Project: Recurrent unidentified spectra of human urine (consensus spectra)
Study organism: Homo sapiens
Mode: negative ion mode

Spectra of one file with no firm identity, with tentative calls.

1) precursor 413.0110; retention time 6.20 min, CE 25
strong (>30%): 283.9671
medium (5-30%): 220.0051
Candidate ion formulas, none certain: C15H13N2O8S2- 0.21. Precursor loses C5H7NO3 to 283.9671.

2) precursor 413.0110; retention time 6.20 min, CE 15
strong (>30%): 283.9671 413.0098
Candidate ion formulas, none certain: C15H13N2O8S2- 0.17. Precursor loses C5H7NO3 to 283.9671.

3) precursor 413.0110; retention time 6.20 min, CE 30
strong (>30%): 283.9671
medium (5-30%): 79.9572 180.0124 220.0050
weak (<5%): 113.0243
Candidate ion formulas, none certain: C15H13N2O8S2- 0.22. Precursor loses C5H7NO3 to 283.9671.

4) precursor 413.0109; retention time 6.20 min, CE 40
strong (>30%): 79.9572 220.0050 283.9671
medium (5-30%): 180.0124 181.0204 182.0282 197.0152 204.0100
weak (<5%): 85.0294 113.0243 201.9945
Candidate ion formulas, none certain: C15H13N2O8S2- 0.13. Precursor loses C5H7NO3 to 283.9671.

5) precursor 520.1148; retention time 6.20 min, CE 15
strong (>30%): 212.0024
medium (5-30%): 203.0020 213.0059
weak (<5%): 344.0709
Candidate ion formulas, none certain: C20H26NO13S- 0.11.

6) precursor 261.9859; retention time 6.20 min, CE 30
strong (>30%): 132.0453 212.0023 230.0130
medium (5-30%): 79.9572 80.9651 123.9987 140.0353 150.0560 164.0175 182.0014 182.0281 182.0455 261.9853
Candidate ion formulas, none certain: C8H8NO5S2- 0.75. If right, neutral C8H9NO5S2, [M-H]-. Assuming C8H8NO5S2-: peaks explained: 230.0130 C8H8NO5S-, 212.0023 C8H6NO4S-, 182.0455 C8H8NO4-, 182.0281 C8H8NO2S-, 164.0175 C8H6NOS-, 150.0560 C8H8NO2-, 140.0353 C6H6NO3-, 132.0453 C8H6NO-, 80.9651 HO3S-. Precursor loses SO3 to 182.0281.

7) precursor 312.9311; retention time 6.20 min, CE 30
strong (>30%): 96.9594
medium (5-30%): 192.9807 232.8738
Reads as inorganic or metal-containing ion. Estimated probability 0.80.

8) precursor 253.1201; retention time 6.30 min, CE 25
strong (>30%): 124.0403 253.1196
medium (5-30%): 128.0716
Best ion formula, uncertain: C12H17N2O4-. Estimated probability 0.53.
Ranked candidates for C12H18N2O4 [M-H]-: Pyridosine, Cc1cc(=O)c(O)cn1CCCCC(N)C(=O)O: 0.25 | pyrraline, NC(CCCCn1c(C=O)ccc1CO)C(=O)O: 0.11 | something else: 0.64
Peaks: 253.1196 precursor | 128.0716 C6H10NO2- | 124.0403 C6H6NO2-

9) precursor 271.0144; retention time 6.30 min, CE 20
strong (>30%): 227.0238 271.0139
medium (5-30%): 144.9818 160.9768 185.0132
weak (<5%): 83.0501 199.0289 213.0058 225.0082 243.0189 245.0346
Reads as iron adduct ion (FeC9H13NO5-). Estimated probability 0.63.

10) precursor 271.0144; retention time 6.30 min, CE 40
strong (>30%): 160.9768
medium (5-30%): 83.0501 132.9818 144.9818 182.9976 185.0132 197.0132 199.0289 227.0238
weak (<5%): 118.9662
Candidate ion formulas, none certain: C8H7N4O5S- 0.75. Assuming C8H7N4O5S-: main product ions: 227.0238 C7H7N4O3S-, 199.0289 C6H7N4O2S-, 197.0132 C6H5N4O2S-, 185.0132 C5H5N4O2S-, 182.9976 C5H3N4O2S-, 83.0501 C5H7O-. Precursor loses C3H2O3 to 185.0132.

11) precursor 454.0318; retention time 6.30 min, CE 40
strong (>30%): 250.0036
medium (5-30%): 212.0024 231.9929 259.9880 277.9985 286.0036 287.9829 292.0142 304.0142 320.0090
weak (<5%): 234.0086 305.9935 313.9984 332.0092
Candidate ion formulas, none certain: C14H18NO12P2- 0.18. Precursor loses C6H8O6 to 277.9985.

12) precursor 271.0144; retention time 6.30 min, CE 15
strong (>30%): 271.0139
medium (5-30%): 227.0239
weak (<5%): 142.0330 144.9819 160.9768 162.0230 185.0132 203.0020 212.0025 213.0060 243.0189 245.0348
Reads as iron adduct ion (FeC9H13NO5-). Estimated probability 0.63.

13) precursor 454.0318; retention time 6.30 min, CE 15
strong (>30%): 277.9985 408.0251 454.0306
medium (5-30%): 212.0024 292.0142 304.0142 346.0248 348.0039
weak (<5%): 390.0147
Precursor loses CH2O2 to 408.0251, C6H8O6 to 277.9985.

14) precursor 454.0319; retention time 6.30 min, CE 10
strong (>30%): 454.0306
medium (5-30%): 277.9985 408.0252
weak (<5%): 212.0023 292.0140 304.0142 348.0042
Precursor loses CH2O2 to 408.0252, C6H8O6 to 277.9985.

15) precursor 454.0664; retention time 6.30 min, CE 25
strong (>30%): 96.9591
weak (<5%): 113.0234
Reads as inorganic or metal-containing ion. Estimated probability 0.80.

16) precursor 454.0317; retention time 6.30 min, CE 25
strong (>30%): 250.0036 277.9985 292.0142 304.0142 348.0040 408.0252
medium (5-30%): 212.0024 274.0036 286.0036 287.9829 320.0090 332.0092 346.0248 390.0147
Precursor loses CH2O2 to 408.0252, CH2O2 + H2O to 390.0147, C6H8O6 to 277.9985.

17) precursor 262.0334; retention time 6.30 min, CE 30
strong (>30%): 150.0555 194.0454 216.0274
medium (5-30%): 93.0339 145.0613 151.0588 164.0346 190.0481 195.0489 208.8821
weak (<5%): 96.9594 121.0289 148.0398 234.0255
Precursor loses CH2O2 to 216.0274. Small ions: 145.0613 C5H9N2O3-.

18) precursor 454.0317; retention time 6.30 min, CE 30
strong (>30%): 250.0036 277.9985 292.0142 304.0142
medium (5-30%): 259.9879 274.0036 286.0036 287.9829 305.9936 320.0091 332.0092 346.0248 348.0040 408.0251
Precursor loses CH2O2 to 408.0251, C6H8O6 to 277.9985.

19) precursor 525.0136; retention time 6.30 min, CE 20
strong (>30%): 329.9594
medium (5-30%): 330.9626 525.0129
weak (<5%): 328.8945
Reads as inorganic or metal-containing ion. Estimated probability 0.80.

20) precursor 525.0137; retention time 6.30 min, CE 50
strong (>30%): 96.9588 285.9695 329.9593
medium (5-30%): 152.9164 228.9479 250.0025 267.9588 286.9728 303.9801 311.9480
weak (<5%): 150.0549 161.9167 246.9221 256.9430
Reads as inorganic or metal-containing ion. A better scan would help confirm this. Estimated probability 0.78.

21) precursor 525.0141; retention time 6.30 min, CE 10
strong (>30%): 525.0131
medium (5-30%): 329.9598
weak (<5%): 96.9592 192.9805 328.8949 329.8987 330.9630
Reads as inorganic or metal-containing ion. Estimated probability 0.80.

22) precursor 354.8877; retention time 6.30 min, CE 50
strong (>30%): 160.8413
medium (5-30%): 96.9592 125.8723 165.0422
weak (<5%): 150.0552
Reads as inorganic or metal-containing ion. Estimated probability 0.80.

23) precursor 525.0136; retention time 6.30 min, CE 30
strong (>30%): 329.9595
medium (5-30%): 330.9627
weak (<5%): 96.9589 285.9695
Reads as inorganic or metal-containing ion. Estimated probability 0.80.

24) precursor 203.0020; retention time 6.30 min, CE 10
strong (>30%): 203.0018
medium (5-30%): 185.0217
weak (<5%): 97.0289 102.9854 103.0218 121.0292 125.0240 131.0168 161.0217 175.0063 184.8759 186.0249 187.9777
C7H7O5S-; most likely C7H8O5S as [M-H]-. No structure assigned.

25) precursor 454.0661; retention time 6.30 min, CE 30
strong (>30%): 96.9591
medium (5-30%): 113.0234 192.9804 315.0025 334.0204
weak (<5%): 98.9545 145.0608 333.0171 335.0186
Reads as inorganic or metal-containing ion. Estimated probability 0.80.

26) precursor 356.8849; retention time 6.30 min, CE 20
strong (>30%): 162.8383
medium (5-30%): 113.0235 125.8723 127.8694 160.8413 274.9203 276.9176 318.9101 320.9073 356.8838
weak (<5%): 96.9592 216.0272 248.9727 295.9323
Reads as inorganic or metal-containing ion. Estimated probability 0.80.

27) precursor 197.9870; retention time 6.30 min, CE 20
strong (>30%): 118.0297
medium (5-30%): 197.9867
C7H4NO4S-; most likely C7H5NO4S as [M-H]-. No structure assigned. A better scan would help confirm this. Estimated probability 0.89.
Peaks: 197.9867 precursor | 118.0297 C7H4NO-

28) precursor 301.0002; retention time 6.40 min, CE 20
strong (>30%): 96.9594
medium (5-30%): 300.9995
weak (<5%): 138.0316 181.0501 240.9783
Reads as inorganic or metal-containing ion. Estimated probability 0.80.

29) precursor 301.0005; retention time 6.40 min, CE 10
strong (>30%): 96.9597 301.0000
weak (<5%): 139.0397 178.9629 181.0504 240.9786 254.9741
Reads as inorganic or metal-containing ion. Estimated probability 0.80.
